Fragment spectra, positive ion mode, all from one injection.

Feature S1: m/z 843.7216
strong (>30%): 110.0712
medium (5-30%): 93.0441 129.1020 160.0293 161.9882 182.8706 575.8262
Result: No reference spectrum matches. Formula: undetermined. By mass alone: 129.1020 C6H13N2O+, 110.0712 C5H8N3+. Commonly read as 110.0712 (histidine immonium), though other structures fit. The spectrum may be mixed. Retention time: 12.5 min. Collision energy 50.

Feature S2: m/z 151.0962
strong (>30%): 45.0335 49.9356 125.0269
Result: Likely formula C6H14O4 ([M+H]+, ion C6H15O4+). Retention time: 12.5 min. Collision energy 50.
Structure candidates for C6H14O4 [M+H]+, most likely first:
  0.35 Triethylene glycol, OCCOCCOCCO
  0.03 2,4-dimethoxybutane-1,3-diol, COCC(O)C(CO)OC
  0.62 none of these
Fragment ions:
  45.0335: C2H5O+

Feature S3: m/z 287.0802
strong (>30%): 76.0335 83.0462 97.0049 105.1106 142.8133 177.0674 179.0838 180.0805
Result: Ion formula probably C9H21O6P2+. A better scan would help confirm this. Some main peaks are unassigned, so the spectrum may be mixed. Retention time: 12.5 min. Collision energy 50.

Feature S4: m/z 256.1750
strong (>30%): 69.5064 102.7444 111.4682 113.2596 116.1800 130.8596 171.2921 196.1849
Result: The ion is C10H26NO6+. Another ion of the same compound would help confirm this. Some main peaks are unassigned, so the spectrum may be mixed. Retention time: 12.5 min. Collision energy 50.

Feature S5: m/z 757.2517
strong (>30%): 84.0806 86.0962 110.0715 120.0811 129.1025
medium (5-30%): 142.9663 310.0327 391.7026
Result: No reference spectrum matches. Formula: undetermined. By mass alone: 129.1025 C6H13N2O+, 120.0811 C8H10N+, 110.0715 C5H8N3+, 86.0962 C5H12N+, 84.0806 C5H10N+. Commonly read as 120.0811 (phenylalanine immonium), 110.0715 (histidine immonium), 86.0962 (leucine or isoleucine immonium), though other structures fit. The spectrum may be mixed. Retention time: 12.5 min. Collision energy 50.

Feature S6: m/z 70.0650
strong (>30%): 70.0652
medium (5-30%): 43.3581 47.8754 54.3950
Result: The ion is C4H8N+. May be an in-source fragment. Retention time: 12.5 min. Collision energy 50.

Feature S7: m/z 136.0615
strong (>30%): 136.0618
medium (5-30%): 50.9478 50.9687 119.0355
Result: The ion is C5H6N5+. Retention time: 12.5 min. Collision energy 50.

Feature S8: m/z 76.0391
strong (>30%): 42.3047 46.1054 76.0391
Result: Ion formula probably C2H6NO2+. May be an in-source fragment. Retention time: 12.5 min. Collision energy 50.

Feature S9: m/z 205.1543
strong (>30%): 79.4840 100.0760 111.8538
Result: The ion is C9H21N2O3+. A better scan would help confirm this. Some main peaks are unassigned, so the spectrum may be mixed. Retention time: 12.6 min. Collision energy 50.

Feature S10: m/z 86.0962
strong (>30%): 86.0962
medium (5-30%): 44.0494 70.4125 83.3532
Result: The ion is C5H12N+. A better scan would help confirm this. Retention time: 12.6 min. Collision energy 50.

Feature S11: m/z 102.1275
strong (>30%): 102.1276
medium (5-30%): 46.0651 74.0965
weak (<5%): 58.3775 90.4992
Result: Likely formula C6H15N ([M+H]+, ion C6H16N+). A better scan would help confirm this. Retention time: 12.6 min. Collision energy 50.
Structure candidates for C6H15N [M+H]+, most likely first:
  0.43 Triethylamine, CCN(CC)CC
  0.05 hexylamine, CCCCCCN
  0.52 none of these
Fragment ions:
  46.0651: C2H8N+
  74.0965: C4H12N+
  102.1276: C6H16N+ precursor

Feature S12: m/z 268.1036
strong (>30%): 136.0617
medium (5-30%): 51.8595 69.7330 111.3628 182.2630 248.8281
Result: The ion is C10H14N5O4+. A better scan would help confirm this. Retention time: 12.6 min. Collision energy 50.
Structure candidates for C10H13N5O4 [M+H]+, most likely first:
  0.14 2-(hydroxymethyl)-5-(2-imino-1H-purin-9-yl)oxolane-3,4-diol, N=c1nc2c(c[nH]1)ncn2C1OC(CO)C(O)C1O
  0.04 Adenosine, Nc1ncnc2c1ncn2C1OC(CO)C(O)C1O
  0.04 2-(6-aminopurin-9-yl)oxane-3,4,5-triol, Nc1ncnc2c1ncn2C1OCC(O)C(O)C1O
  0.78 none of these
Fragment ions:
  136.0617: C5H6N5+

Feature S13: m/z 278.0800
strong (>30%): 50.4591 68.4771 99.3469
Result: The ion is C9H16N3O5S+. A better scan would help confirm this. Some main peaks are unassigned, so the spectrum may be mixed. Retention time: 12.6 min. Collision energy 50.

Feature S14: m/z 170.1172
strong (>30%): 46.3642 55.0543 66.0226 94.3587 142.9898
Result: The ion is C9H16NO2+. Some main peaks are unassigned, so the spectrum may be mixed. Retention time: 12.6 min. Collision energy 50.

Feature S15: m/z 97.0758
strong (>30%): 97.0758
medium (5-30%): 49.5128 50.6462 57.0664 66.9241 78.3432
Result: The ion is C5H9N2+. A better scan would help confirm this. Retention time: 12.6 min. Collision energy 50.

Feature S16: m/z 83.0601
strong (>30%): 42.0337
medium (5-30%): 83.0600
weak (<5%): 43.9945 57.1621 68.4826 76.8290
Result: The ion is C4H7N2+. A better scan would help confirm this. Retention time: 12.6 min. Collision energy 50.
Fragment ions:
  42.0337: C2H4N+
  83.0600: C4H7N2+ precursor

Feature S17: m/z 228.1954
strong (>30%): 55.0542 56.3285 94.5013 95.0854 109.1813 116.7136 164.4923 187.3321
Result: The ion is C13H26NO2+. A better scan would help confirm this. Some main peaks are unassigned, so the spectrum may be mixed. Retention time: 12.6 min. Collision energy 50.

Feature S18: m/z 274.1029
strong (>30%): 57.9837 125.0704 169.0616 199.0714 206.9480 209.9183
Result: Ion formula probably C10H16N3O6+. A better scan would help confirm this. Retention time: 12.6 min. Collision energy 50.

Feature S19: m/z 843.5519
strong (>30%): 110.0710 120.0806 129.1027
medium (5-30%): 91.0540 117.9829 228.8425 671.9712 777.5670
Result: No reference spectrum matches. Formula: undetermined. By mass alone: 120.0806 C8H10N+, 110.0710 C5H8N3+, 91.0540 C7H7+. Commonly read as 120.0806 (phenylalanine immonium), 110.0710 (histidine immonium), 91.0540 (benzyl or tropylium), though other structures fit. The spectrum may be mixed. Retention time: 12.6 min. Collision energy 50.

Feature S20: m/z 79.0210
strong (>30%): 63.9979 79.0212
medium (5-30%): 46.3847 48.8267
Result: Likely Dimethyl sulfoxide, C[S+](C)[O-] (C2H6OS, [M+H]+). A better scan would help confirm this. Retention time: 12.6 min. Collision energy 50.
Structure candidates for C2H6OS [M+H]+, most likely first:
  0.84 Dimethyl sulfoxide, C[S+](C)[O-]
  0.16 none of these

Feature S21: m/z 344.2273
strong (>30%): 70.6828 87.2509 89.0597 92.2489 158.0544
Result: Ion formula probably C14H34NO8+. A better scan would help confirm this. Some main peaks are unassigned, so the spectrum may be mixed. Retention time: 12.6 min. Collision energy 50.

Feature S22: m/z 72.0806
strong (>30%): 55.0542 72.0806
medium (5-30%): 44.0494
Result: Likely formula C4H9N ([M+H]+, ion C4H10N+). Retention time: 12.6 min. Collision energy 50.
Structure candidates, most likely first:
  0.22 Pyrrolidine, C1CCNC1 as [M+H]+
  0.03 1-aminobutan-2-ol, CCC(O)CN as [M+H-H2O]+
  0.75 none of these
Fragment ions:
  44.0494: C2H6N+
  55.0542: C4H7+
  72.0806: C4H10N+ precursor

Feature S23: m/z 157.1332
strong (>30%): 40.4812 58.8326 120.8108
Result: The ion is C8H17N2O+. A better scan would help confirm this. Some main peaks are unassigned, so the spectrum may be mixed. Retention time: 12.6 min. Collision energy 50.

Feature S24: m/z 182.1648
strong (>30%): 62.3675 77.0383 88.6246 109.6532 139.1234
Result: The ion is C10H20N3+. A better scan would help confirm this. Retention time: 12.6 min. Collision energy 50.
Fragment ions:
  77.0383: C6H5+
  139.1234: C8H15N2+

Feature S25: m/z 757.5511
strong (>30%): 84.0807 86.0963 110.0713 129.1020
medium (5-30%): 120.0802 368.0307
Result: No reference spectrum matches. Formula: undetermined. By mass alone: 129.1020 C6H13N2O+, 120.0802 C8H10N+, 110.0713 C5H8N3+, 86.0963 C5H12N+, 84.0807 C5H10N+. Commonly read as 120.0802 (phenylalanine immonium), 110.0713 (histidine immonium), 86.0963 (leucine or isoleucine immonium), though other structures fit. The spectrum may be mixed. Retention time: 12.6 min. Collision energy 50.

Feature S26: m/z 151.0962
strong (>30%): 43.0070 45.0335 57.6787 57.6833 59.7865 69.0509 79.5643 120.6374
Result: Likely formula C6H14O4 ([M+H]+, ion C6H15O4+). Some main peaks are unassigned, so the spectrum may be mixed. Retention time: 12.6 min. Collision energy 50.

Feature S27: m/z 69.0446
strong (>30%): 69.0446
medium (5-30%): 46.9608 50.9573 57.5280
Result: The ion is C3H5N2+. May be an in-source fragment. Retention time: 12.6 min. Collision energy 50.

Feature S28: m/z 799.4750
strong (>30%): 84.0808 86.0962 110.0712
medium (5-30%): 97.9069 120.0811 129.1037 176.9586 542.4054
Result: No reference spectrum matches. Formula: undetermined. By mass alone: 110.0712 C5H8N3+, 86.0962 C5H12N+, 84.0808 C5H10N+. Commonly read as 110.0712 (histidine immonium), 86.0962 (leucine or isoleucine immonium), 84.0808 (lysine or pipecolate immonium), though other structures fit. The spectrum may be mixed. Retention time: 12.6 min. Collision energy 50.

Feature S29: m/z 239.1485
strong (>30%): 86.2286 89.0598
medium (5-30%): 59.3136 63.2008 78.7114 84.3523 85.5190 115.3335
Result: The ion is C10H23O6+. A better scan would help confirm this. Some main peaks are unassigned, so the spectrum may be mixed. Retention time: 12.6 min. Collision energy 50.

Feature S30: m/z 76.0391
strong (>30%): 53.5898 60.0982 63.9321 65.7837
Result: Ion formula probably C2H6NO2+. May be an in-source fragment. Some main peaks are unassigned, so the spectrum may be mixed. Retention time: 12.6 min. Collision energy 50.

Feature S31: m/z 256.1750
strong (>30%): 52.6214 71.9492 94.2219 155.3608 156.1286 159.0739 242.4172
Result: Ion formula probably C10H26NO6+. Another ion of the same compound would help confirm this. Some main peaks are unassigned, so the spectrum may be mixed. Retention time: 12.6 min. Collision energy 50.

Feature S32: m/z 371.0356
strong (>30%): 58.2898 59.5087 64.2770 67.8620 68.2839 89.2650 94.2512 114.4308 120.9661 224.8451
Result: The ion is C10H13N4NaO8P+. Another ion of the same compound would help confirm this. Some main peaks are unassigned, so the spectrum may be mixed. Retention time: 12.6 min. Collision energy 50.

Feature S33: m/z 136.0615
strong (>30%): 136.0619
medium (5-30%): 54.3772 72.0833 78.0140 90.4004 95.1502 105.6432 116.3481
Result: The ion is C5H6N5+. A better scan would help confirm this. Retention time: 12.6 min. Collision energy 50.

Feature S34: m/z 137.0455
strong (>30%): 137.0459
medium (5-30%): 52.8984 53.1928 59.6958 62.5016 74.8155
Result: The ion is C5H5N4O+. A better scan would help confirm this. Retention time: 12.6 min. Collision energy 50.

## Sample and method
Organism: Homo sapiens (uninfected)
MS platform: Thermo Orbitrap Exploris 240
Time: 8 h
Health: uninfected
Material: red blood cells
Dose: 41 µM
This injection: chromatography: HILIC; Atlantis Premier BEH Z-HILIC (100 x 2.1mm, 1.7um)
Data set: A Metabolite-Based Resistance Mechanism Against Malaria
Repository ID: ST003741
